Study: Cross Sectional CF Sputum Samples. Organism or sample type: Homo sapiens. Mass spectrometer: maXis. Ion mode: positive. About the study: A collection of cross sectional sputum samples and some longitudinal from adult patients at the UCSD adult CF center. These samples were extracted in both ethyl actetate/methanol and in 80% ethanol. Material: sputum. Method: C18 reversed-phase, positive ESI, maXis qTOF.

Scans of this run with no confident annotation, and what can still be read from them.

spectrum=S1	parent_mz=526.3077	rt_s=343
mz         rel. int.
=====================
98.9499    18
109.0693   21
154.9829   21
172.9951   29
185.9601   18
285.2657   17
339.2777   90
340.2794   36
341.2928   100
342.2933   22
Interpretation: No confident match or formula.

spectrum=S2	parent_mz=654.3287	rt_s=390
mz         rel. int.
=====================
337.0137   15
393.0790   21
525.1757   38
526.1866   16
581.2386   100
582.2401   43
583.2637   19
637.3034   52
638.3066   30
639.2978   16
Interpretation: Mass differences fit NH3 to 637.3034.

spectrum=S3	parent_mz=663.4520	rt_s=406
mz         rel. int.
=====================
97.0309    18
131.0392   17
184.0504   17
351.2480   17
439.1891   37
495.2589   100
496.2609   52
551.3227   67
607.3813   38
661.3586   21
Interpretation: Ion formula C42H64O4P+; adduct and structure open. This scan alone may not settle the call. Some main peaks are unassigned, so the spectrum may be mixed.

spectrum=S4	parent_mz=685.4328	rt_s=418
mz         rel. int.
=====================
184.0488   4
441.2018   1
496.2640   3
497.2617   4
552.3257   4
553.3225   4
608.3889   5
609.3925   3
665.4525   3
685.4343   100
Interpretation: Best ion formula, uncertain: C42H63NaO4P+. Another ion of the same compound would help confirm this.

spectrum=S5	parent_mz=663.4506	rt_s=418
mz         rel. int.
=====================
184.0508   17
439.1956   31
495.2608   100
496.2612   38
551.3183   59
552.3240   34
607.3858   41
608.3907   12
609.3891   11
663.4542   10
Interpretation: Ion formula C42H64O4P+; adduct and structure open. This scan alone may not settle the call. Some main peaks are unassigned, so the spectrum may be mixed.

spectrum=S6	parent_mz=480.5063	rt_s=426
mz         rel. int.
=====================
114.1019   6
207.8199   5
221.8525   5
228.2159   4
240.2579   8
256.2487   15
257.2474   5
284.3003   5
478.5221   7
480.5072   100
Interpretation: By mass alone: 114.1019 C5H12N3+.

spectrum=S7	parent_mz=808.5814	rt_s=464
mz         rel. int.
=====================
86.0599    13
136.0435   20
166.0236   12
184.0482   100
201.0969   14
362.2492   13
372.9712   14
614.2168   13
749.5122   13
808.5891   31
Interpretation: Tentatively the lipid PC O-36:3;O (C44H84NO8P, [M+Na]+).
Fragment ions: 86.0599 C4H8NO+; 166.0236 C2H10NNaO4P+; 362.2492 C25H32NO+; 749.5122 C41H75NaO8P+; 808.5891 C44H84NNaO8P+ (precursor)
